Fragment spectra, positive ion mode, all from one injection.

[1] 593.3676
{"msms": [[107.0841,3],[113.0598,6,"C6H9O2+"],[121.1028,5],[145.0461,2],[147.1177,3],[157.0985,5],[158.1066,2],[159.1202,4],[175.1124,3],[185.1311,2],[197.1277,2],[253.1945,37,"C19H25+"],[254.1977,6],[271.1600,3],[271.2056,100,"C19H27O+"],[272.2085,29],[283.2422,4],[326.1369,4],[355.2622,18,"C24H35O2+"],[356.2669,5],[395.2941,4,"C27H39O2+"],[397.1829,2],[413.3044,49,"C27H41O3+"],[414.3068,20],[415.3082,2],[431.3150,34,"C27H43O4+"],[432.3193,13],[433.3173,2]]}
Assignment: [M+H]+ of C33H52O9; a weak lead is CC1C2C(CC3C4CC=C5CC(O)CCC5(C)C4CCC32C)OC12CCC(C)(COC1OC(CO)C(O)C(O)C1O)O2 or something close to it. Class: Steroids and steroid derivatives. Observed at 296 s.

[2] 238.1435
{"msms": [[91.0531,3],[94.0660,3],[95.0840,3],[108.0772,4],[109.0633,8,"C7H9O+"],[109.1014,3],[119.0854,5,"C9H11+"],[136.1125,31],[137.0967,3],[148.0753,18,"C9H10NO+ loss of C4H10O2"],[149.0791,4],[178.1220,100,"C11H16NO+ loss of C2H4O2"],[179.1263,9],[238.1443,11,"C13H20NO3+ precursor"]]}
Assignment: C13H20NO3+; most likely C13H19NO3 as [M+H]+. No structure assigned. A better scan would help confirm this. Observed at 326 s.

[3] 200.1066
{"msms": [[104.0480,4,"C7H6N+ loss of C6H8O"],[106.0643,12,"C7H8N+ loss of C6H6O"],[107.0736,13],[108.0435,11,"C6H6NO+ loss of C7H8"],[109.0509,100,"C6H7NO+•"],[110.0517,5],[154.0673,5],[155.0752,9],[176.9774,5],[185.0815,9],[198.0908,12],[200.1066,30,"C13H14NO+ precursor"]]}
Assignment: C13H14NO+; most likely C13H13NO as [M+H]+. No structure assigned. Class: Benzene and substituted derivatives. Observed at 337 s.
Structure candidates for C13H13NO [M+H]+, most likely first: 0.21 4-(2-methylanilino)phenol, Cc1ccccc1Nc1ccc(O)cc1; 0.79 something else

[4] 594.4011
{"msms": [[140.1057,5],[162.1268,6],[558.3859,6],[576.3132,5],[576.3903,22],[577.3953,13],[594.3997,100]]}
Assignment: The ion is C33H56NO8+. A better scan would help confirm this. Observed at 251 s.

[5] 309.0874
{"msms": [[180.0814,3],[205.0762,5,"C14H9N2+"],[206.0847,18],[207.0901,7],[217.0741,3],[232.0617,3],[234.0791,4],[235.0860,8,"C15H11N2O+ loss of C2H2O3"],[263.0815,100,"C16H11N2O2+ loss of CH2O2"],[264.0848,16],[265.0888,3],[281.0924,10],[309.0862,5,"C17H13N2O4+ precursor"]]}
Assignment: [M+H]+ of C17H12N2O4, probably Flazin, O=C(O)c1cc2c([nH]c3ccccc32)c(-c2ccc(CO)o2)n1. Class: Harmala alkaloids. Observed at 274 s.
Structure candidates for C17H12N2O4 [M+H]+, most likely first: 0.81 Flazin, O=C(O)c1cc2c([nH]c3ccccc32)c(-c2ccc(CO)o2)n1; 0.19 something else

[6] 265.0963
{"msms": [[167.0591,4,"C11H7N2+ from *c1nccc2c1[nH]c1ccccc12"],[185.0700,5,"C11H9N2O+ loss of C5H4O"],[205.0761,3,"C14H9N2+ loss of C2H4O2"],[206.0355,4],[206.0828,64,"C14H10N2+•"],[207.0885,21],[219.0892,16],[235.0808,4],[247.0844,31,"C16H11N2O+ loss of H2O"],[248.0917,9],[265.0968,100,"C16H13N2O2+ precursor"]]}
Assignment: [M+H]+ of C16H12N2O2, probably Perlolyrine, OCc1ccc(-c2nccc3c2[nH]c2ccccc23)o1. Observed at 236 s.
Structure candidates for C16H12N2O2 [M+H]+, most likely first: 0.74 Perlolyrine, OCc1ccc(-c2nccc3c2[nH]c2ccccc23)o1; 0.26 something else

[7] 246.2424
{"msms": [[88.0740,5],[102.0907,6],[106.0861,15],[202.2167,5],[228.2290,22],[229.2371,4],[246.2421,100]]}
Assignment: The ion is C14H32NO2+. A better scan would help confirm this. Observed at 303 s.

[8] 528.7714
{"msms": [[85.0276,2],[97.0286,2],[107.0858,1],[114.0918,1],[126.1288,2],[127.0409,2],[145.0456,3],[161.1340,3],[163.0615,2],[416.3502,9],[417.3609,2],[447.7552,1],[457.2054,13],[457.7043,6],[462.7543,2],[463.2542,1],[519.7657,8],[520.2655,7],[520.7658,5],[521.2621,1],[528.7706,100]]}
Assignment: Low-mass fragments fit 107.0858 C8H11+, 97.0286 C5H5O2+, 85.0276 C4H5O2+. Observed at 273 s.

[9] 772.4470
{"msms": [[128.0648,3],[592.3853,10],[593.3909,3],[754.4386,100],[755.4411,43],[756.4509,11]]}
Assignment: Best ion formula, uncertain: C39H66NO14+. A better scan would help confirm this. Observed at 227 s.

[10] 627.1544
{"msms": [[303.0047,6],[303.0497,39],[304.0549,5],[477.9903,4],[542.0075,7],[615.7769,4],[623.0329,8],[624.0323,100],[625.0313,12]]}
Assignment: Best ion formula, uncertain: C27H31O17+. Much of the strong signal is not assigned to this ion. Observed at 212 s.

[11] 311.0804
{"msms": [[92.0491,18,"C6H6N+ from *c1ccc(N)cc1"],[108.0439,35,"C6H6NO+"],[109.0468,3],[110.0593,3],[125.0573,3],[127.0496,3],[141.0533,4],[154.0608,11,"C6H8N3O2+ from *Nc1cc(OC)nc(OC)n1"],[155.0681,8],[156.0108,39,"C6H6NO2S+ from *S(=O)(=O)c1ccc(N)cc1"],[156.0762,100,"C6H10N3O2+ from *Nc1cc(OC)nc(OC)n1"],[157.0141,3],[157.0792,7],[173.0578,8],[218.0225,8,"C6H8N3O4S+ from *S(=O)(=O)Nc1cc(OC)nc(OC)n1"],[230.0791,4],[245.1027,11,"C12H13N4O2+ loss of H2O2S"],[311.0804,20,"C12H15N4O4S+ precursor"]]}
Assignment: [M+H]+ of C12H14N4O4S, probably Sulfadimethoxine, COc1cc(NS(=O)(=O)c2ccc(N)cc2)nc(OC)n1. Class: Benzene and substituted derivatives. Observed at 262 s.
Structure candidates for C12H14N4O4S [M+H]+, most likely first: 0.79 Sulfadimethoxine, COc1cc(NS(=O)(=O)c2ccc(N)cc2)nc(OC)n1; 0.09 sulphamoprine, COc1cc(OC)nc(NS(=O)(=O)c2ccc(N)cc2)n1; 0.05 Sulfadoxine, COc1ncnc(NS(=O)(=O)c2ccc(N)cc2)c1OC; 0.07 something else

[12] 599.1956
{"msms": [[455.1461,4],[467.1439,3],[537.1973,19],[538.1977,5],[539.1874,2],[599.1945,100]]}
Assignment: The ion is C25H36NaO15+. A better scan would help confirm this. Observed at 212 s.

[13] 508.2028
{"msms": [[120.0805,100,"C8H10N+"],[121.0837,8],[145.0517,6],[166.0855,81,"C9H12NO2+"],[167.0901,17],[203.0574,6],[261.0288,8],[311.0717,21],[347.0958,5,"C14H19O10+"],[365.1025,8]]}
Assignment: Best ion formula, uncertain: C21H34NO13+. This ion alone may not settle the call. Observed at 30 s.

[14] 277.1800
{"msms": [[115.0560,7],[117.0694,35,"C9H9+"],[118.0704,5],[131.0506,7],[137.0590,28,"C8H9O2+"],[138.0599,3],[143.0468,9],[145.0642,100,"C10H9O+"],[146.0695,7],[155.0610,6],[162.0672,28,"C10H10O2+•"],[163.0701,5],[175.0722,6],[177.0904,66,"C11H13O2+"],[178.0970,8],[189.0540,14],[189.0943,5],[237.0322,3],[257.2652,4],[274.2736,4],[275.2776,20]]}
Assignment: [M+H-H2O]+ of C17H26O4; best candidate, uncertain: 6-Gingerol, CCCCCC(O)CC(=O)CCc1ccc(O)c(OC)c1. Class: Phenols. A better scan would help confirm this. Observed at 345 s.
Structure candidates for C17H26O4 [M+H-H2O]+, most likely first: 0.62 6-Gingerol, CCCCCC(O)CC(=O)CCc1ccc(O)c(OC)c1; 0.38 something else

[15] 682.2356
{"msms": [[97.0270,79,"C5H5O2+"],[106.0300,6],[109.0278,7,"C6H5O2+"],[124.0396,12,"C6H6NO2+"],[127.0378,15,"C6H7O3+"],[145.0475,11],[220.0606,100,"C11H10NO4+"],[221.0651,16],[238.0717,34],[254.0668,10],[256.0829,8],[280.0837,11],[364.0994,6,"C17H18NO8+"],[382.1103,11,"C17H20NO9+"],[400.1292,32],[401.1268,5,"C14H25O13+"],[442.1404,5,"C12H28NO16+"],[464.1602,6,"C15H30NO15+"],[482.1673,10,"C15H32NO16+"],[508.1414,6,"C23H26NO12+"],[526.1491,14,"C20H30O16+•"],[527.1650,5],[544.1666,79,"C23H30NO14+"],[545.1689,29],[546.1746,10],[622.0204,8],[682.2355,7,"C31H40NO16+ precursor"]]}
Assignment: C31H40NO16+; most likely C31H39NO16 as [M+H]+. No structure assigned. Observed at 239 s.

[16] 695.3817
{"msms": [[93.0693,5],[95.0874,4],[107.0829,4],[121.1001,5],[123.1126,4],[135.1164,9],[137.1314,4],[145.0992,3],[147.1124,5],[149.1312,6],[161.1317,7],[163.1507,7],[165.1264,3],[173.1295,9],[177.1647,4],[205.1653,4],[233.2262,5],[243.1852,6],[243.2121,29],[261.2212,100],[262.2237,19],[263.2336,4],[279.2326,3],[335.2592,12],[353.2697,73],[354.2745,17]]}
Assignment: Low-mass fragments fit 161.1317 C12H17+, 149.1312 C11H17+, 135.1164 C10H15+. Observed at 334 s.

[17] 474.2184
{"msms": [[84.0448,9,"C4H6NO+"],[85.0275,4],[86.0964,31,"C5H12N+"],[97.0278,3],[127.0369,8],[130.0494,85,"C5H8NO3+"],[131.0522,4],[132.1015,100,"C6H14NO2+"],[133.1027,8],[134.0447,2],[137.0454,3],[145.0493,15,"C6H9O4+"],[163.0573,5]]}
Assignment: Best ion formula, uncertain: C18H36NO13+. This ion alone may not settle the call. Observed at 22 s.

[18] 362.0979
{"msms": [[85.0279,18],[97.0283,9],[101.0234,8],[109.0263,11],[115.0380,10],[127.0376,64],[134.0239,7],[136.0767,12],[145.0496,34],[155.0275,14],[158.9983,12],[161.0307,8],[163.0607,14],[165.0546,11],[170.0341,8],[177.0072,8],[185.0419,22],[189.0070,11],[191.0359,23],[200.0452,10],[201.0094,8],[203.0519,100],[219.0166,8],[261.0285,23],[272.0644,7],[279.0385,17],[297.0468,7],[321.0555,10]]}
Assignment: Neutral losses: C6H10O5 to 200.0452. Low-mass fragments fit 115.0380 C5H7O3+, 101.0234 C4H5O3+, 97.0283 C5H5O2+, 85.0279 C4H5O2+. Observed at 24 s.

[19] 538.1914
{"msms": [[97.0281,90,"C5H5O2+"],[98.0315,16],[106.0284,15,"C6H4NO+"],[124.0393,20,"C6H6NO2+"],[127.0404,5],[196.0614,9],[220.0603,100,"C11H10NO4+"],[221.0643,15],[238.0733,27],[254.0616,12],[255.0666,6],[256.0829,6],[400.1241,51,"C17H22NO10+"],[401.1204,12,"C21H21O8+"]]}
Assignment: [M+H]+ of C25H31NO12; a weak lead is O=C(OCC1(O)COC(OC2C(Oc3ccc(CCO)cc3)OC(CO)C(O)C2O)C1O)c1cccnc1 or something close to it. Class: Organooxygen compounds. Observed at 216 s.
Structure candidates for C25H31NO12 [M+H]+, most likely first: 0.56 O=C(OCC1(O)COC(OC2C(Oc3ccc(CCO)cc3)OC(CO)C(O)C2O)C1O)c1cccnc1; 0.08 O=C(OCC1(O)COC(OC2C(Oc3ccc(CCO)cc3)OC(CO)C(O)C2O)C1O)c1ccccn1; 0.36 something else

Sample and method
Source given for the study: food metagenome
Instrument: maXis
Material: food
Extract: ethanol-water
Method: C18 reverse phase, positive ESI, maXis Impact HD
Dataset: GFOP - Food - Plate1-26;28
Accession: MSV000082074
